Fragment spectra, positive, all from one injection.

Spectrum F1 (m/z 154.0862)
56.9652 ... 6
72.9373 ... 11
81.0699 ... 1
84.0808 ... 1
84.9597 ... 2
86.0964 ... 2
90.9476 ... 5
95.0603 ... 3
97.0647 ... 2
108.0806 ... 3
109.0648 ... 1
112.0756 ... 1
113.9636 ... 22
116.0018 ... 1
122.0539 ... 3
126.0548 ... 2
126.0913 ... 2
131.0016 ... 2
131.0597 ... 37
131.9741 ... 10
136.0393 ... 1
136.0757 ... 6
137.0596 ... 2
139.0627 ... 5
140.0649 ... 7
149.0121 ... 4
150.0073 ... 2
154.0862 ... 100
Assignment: Tentative composition C8H12NO2+. Observed at 0.6 min.

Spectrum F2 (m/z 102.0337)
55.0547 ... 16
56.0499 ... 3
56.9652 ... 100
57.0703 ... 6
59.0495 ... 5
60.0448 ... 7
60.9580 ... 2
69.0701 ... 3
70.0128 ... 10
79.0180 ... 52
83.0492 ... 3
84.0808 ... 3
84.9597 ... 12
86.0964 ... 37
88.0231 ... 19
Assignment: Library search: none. Formula: undetermined. Observed at 0.6 min.

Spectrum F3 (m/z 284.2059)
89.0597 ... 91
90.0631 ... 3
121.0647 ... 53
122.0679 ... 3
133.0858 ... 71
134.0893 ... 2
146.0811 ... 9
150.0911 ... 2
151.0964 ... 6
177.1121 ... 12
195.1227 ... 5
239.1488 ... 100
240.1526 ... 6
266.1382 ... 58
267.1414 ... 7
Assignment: Ion C12H30NO6+, likely [M+NH4]+ of C12H26O6; structure open. A better scan would help confirm this. Observed at 0.6 min.
Assigned peaks: 89.0597 C4H9O2+ loss of C8H21NO4; 121.0647 C8H9O+ loss of C4H21NO5; 151.0964 C6H15O4+ loss of C6H15NO2; 195.1227 C8H19O5+ loss of C4H11NO; 239.1488 C10H23O6+ loss of C2H7N
Structure candidates for C12H26O6 [M+NH4]+, most likely first: 3,6,9,12,15-Pentaoxaheptadecan-1-ol, CCOCCOCCOCCOCCOCCO (0.49); not listed (0.51)

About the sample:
Organism or sample type: Homo sapiens
Instrument: Q Exactive
Study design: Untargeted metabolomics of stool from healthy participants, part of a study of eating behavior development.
Clinical group: healthy
Method: C18 RP-UHPLC, Q Exactive, positive mode
Material: stool
Extract: ethanol-water (9:1)
Project: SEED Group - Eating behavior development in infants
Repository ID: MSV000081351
